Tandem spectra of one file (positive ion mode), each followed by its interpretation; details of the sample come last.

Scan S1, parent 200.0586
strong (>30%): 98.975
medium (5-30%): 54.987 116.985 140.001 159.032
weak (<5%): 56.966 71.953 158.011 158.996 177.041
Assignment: Likely calcium adduct ion: CaC7H14NO3+. (p = 0.58). tR 234 s.

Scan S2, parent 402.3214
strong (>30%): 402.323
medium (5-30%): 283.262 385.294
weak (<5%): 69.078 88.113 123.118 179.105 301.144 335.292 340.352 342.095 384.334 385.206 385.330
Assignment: Candidate ion formulas, none certain: C22H44NO5+ (score 0.48, explains 32%). Precursor loses NH3 to 385.294. tR 237 s.

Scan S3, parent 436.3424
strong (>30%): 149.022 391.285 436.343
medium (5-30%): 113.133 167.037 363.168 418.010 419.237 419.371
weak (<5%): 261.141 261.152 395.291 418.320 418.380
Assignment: Tentative composition C26H46NO4+. This spectrum alone may not be enough to confirm it. (p = 0.66). tR 225 s.
Annotated peaks: m/z 113.133 C8H17+; m/z 149.022 C8H5O3+; m/z 391.285 C24H39O4+ (C2H7N lost); m/z 436.343 C26H46NO4+ (precursor)

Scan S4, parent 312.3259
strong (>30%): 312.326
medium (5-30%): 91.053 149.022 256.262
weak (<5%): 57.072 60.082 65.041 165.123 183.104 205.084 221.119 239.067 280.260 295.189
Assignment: Tentative composition C20H42NO+. tR 224 s.

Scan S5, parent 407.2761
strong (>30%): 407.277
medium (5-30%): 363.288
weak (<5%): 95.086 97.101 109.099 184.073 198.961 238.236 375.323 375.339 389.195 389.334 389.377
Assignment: Low-mass fragments fit 97.101 C7H13+, 95.086 C7H11+. tR 238 s.

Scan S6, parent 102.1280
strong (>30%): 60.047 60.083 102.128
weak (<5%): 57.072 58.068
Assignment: Tentative composition C6H16N+. tR 234 s.

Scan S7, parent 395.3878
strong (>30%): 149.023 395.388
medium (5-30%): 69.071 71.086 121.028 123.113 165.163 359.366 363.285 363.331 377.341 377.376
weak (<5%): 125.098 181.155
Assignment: Composition C26H51O2+; not identified further. A better scan would help confirm this. tR 225 s.

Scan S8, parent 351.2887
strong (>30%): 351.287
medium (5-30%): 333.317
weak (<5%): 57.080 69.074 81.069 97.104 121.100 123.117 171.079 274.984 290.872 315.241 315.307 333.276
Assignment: Precursor loses H2O to 333.276. Low-mass fragments fit 123.117 C9H15+, 121.100 C9H13+, 81.069 C6H9+. tR 237 s.

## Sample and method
Run details: run type: pooled QC
Dataset: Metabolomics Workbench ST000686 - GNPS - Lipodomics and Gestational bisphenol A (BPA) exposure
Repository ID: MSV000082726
